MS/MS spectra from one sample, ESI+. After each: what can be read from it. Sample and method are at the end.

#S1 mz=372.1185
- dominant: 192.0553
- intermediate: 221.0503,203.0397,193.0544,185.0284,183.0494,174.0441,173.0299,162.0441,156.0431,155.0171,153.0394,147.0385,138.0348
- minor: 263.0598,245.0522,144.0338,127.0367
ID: Neutral losses: C6H12O6 to 192.0553. Ranked ion formulas (unconfirmed): C16H20F2N3O3S+ (score 0.31, explains 100%). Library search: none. Retention time: 0.2 min.

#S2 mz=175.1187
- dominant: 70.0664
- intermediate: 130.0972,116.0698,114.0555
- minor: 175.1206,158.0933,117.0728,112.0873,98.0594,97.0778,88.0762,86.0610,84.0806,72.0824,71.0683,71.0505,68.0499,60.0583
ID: Likely Arginine, NC(N)=NCCCC(N)C(=O)O (C6H14N4O2, [M+H]+). Retention time: 0.3 min.

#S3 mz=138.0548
- dominant: 138.0549 [precursor]
- intermediate: 136.0618,119.0349,110.0597 [C6H8NO+],94.0660 [C6H8N+],93.0566 [C6H7N+•],92.0503 [C6H6N+]
- minor: 120.0385,111.0642,109.0531,96.0455 [C5H6NO+],96.0279,95.0672,92.0247 [C6H4O+•],80.0520,79.0430,78.0348 [C5H4N+],65.0405
ID: Ion formula C7H8NO2+; adduct and structure open. Estimated probability 1.00. Retention time: 0.3 min.

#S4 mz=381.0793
- dominant: 203.0527 [C6H12NaO6+]
- intermediate: 381.0800 [precursor],175.1177,173.0551,127.0495
- minor: 205.0569,204.0564,200.0456,191.0383,188.0593,165.0559,147.0808 [C10H11O+],136.0763,130.0500,129.0143,128.0713,97.0288
ID: Ion formula C15H18NaO10+; adduct and structure open. This scan alone may not settle the call. Estimated probability 0.92. Retention time: 0.3 min.

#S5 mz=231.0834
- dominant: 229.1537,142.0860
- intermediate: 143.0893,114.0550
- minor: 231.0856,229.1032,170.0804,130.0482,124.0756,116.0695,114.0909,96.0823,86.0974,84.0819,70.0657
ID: Ion formula probably C8H16NaO6+. This ion alone may not settle the call. Some main peaks are unassigned, so the spectrum may be mixed. Retention time: 0.4 min.

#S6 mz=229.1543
- dominant: 229.1538 [precursor],142.0863 [C7H12NO2+]
- intermediate: 96.0811 [C6H10N+],70.0665
- minor: 182.0276,170.0839,167.0740,143.0890,124.0767 [C7H10NO+],116.0701,114.0908,114.0554 [C5H8NO2+],98.0639
ID: [M]+ of C11H21N2O3; best candidate, uncertain: Tmap, CC(C(=O)N1CCCC1C(=O)[O-])[N+](C)(C)C. Estimated probability 0.69. Retention time: 0.4 min.
Possible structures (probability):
- Tmap, CC(C(=O)N1CCCC1C(=O)[O-])[N+](C)(C)C as [M]+, p=69%
- C[N+](C)(C)CCC(=O)N1CCCC1C(=O)O as [M]+ (in silico), p=3%
- none of these, p=28%

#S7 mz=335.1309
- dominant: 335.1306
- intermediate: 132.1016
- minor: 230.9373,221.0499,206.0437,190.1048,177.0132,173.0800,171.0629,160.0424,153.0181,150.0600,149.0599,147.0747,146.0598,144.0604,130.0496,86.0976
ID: By mass alone: 130.0496 C5H8NO3+, 86.0976 C5H12N+. Often a marker: 86.0976 (leucine or isoleucine immonium); isomers are possible. Formula: undetermined. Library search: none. Retention time: 0.5 min.

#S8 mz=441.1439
- dominant: 441.1440 [precursor],254.1012,204.0432
- intermediate: 321.1014,318.0643 [C12H16NO7S+ from *S(=O)(=O)c1ccc(NC2OC(CO)C(O)C(O)C2O)cc1],255.1038,186.0322 [C6H8N3O2S+ from *S(=O)(=O)Nc1nc(C)cc(C)n1],156.0121 [C6H6NO2S+],145.0478,124.0875 [C6H10N3+ from *Nc1nc(C)cc(C)n1],122.0601 [C7H8NO+],108.0442 [C6H6NO+],92.0487 [C6H6N+]
- minor: 279.0883,270.0974 [C12H16NO6+],205.0470,134.0580,121.0509 [C5H5N4+]
ID: Likely Cc1cc(C)nc(NS(=O)(=O)c2ccc(NC3OC(CO)C(O)C(O)C3O)cc2)n1 (C18H24N4O7S, [M+H]+). Estimated probability 0.76. Retention time: 1.1 min.
Possible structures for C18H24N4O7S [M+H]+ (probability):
- Cc1cc(C)nc(NS(=O)(=O)c2ccc(NC3OC(CO)C(O)C(O)C3O)cc2)n1, p=76%
- none of these, p=24%

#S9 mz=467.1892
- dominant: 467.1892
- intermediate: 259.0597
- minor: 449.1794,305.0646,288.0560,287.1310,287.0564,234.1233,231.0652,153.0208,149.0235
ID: C21H32NaO10+; most likely C21H32O10 as [M+Na]+. No structure assigned. Retention time: 1.9 min.

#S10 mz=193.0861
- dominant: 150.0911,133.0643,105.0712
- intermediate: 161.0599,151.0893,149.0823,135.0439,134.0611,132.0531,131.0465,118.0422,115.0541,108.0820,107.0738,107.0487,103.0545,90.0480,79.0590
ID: Ion formula C11H13O3+; adduct and structure open. Retention time: 2.7 min.

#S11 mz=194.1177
- dominant: 120.0808 [C8H10N+]
- intermediate: 135.0446 [C8H7O2+],103.0550 [C8H7+]
- minor: 192.1001,150.0881,134.0594 [C8H8NO+],133.0657 [C9H9O+],121.0864,108.0817 [C7H10N+],107.0447,105.0714,104.0549
ID: [M+H]+ of C11H15NO2; best candidate, uncertain: Ethyl L-phenylalanate, CCOC(=O)C(N)Cc1ccccc1. Estimated probability 0.62. Retention time: 3.2 min.
Possible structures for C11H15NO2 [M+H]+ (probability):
- Ethyl L-phenylalanate, CCOC(=O)C(N)Cc1ccccc1, p=62%
- none of these, p=38%

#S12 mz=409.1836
- dominant: 409.1834 [precursor],193.0850 [C11H13O3+]
- intermediate: 167.0675 [C7H12NaO3+]
- minor: 341.1228,227.1228,210.1114,194.0900,191.1052 [C10H16NaO2+],181.1234 [C11H17O2+],165.0893 [C8H14NaO2+],150.0659,135.0772,133.0658 [C9H9O+],120.0825,69.0360
ID: C19H30NaO8+; most likely C19H30O8 as [M+Na]+. No structure assigned. This scan alone may not settle the call. Estimated probability 0.70. Retention time: 3.2 min.
Possible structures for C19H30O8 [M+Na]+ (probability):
- CC1=C(O)C(=O)CC(C)(C)C1C=CC(C)OC1OC(CO)C(O)C(O)C1O, p=8%
- Citroside A, CC(=O)C=C=C1C(C)(C)CC(O)CC1(C)OC1OC(CO)C(O)C(O)C1O, p=4%
- none of these, p=88%

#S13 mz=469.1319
- dominant: 469.1317 [precursor]
- intermediate: 317.0844 [C11H18NaO9+]
- minor: 437.1097,351.0604,338.0899,337.0901 [C14H18NaO8+],333.0488,319.0861,318.0887,229.0677 [C8H14NaO6+],219.0173,201.1216,193.1255,177.0103,176.0373,175.0361 [C8H8NaO3+],158.9946,136.0610
ID: Likely Gaultherin, COC(=O)c1ccccc1OC1OC(COC2OCC(O)C(O)C2O)C(O)C(O)C1O or a close isomer (C19H26O12, [M+Na]+). Class: Organooxygen compounds. Estimated probability 0.88. Retention time: 3.2 min.
Possible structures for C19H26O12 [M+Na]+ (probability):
- Gaultherin, COC(=O)c1ccccc1OC1OC(COC2OCC(O)C(O)C2O)C(O)C(O)C1O, p=40%
- none of these, p=60%

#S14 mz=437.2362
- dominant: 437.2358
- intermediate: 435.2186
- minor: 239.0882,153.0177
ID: Ion formula C18H38NaO10+; adduct and structure open. This ion alone may not settle the call. Retention time: 3.5 min.

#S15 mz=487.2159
- dominant: 487.2148 [precursor],335.0938 [C11H20NaO10+]
- intermediate: 333.0778 [C11H18NaO10+],137.1320 [C10H17+],133.0516
- minor: 373.1533,357.1917 [C18H29O7+],336.0865,249.0255 [C8H9O9+],185.0347,145.0502 [C6H9O4+],138.1344,115.0392 [C5H7O3+],95.0887,85.0293 [C4H5O2+],81.0714
ID: C21H36NaO11+; most likely C21H36O11 as [M+Na]+. No structure assigned. This scan alone may not settle the call. Estimated probability 0.92. Retention time: 3.7 min.

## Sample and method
Source given for the study: food metagenome
Mass spectrometer: maXis
Study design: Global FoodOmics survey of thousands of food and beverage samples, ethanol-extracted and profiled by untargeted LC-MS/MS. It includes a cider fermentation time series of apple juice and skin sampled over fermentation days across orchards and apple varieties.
Material: food
Method: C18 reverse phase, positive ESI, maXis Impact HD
Data set: GFOP - Food - Plate1-26;28
MassIVE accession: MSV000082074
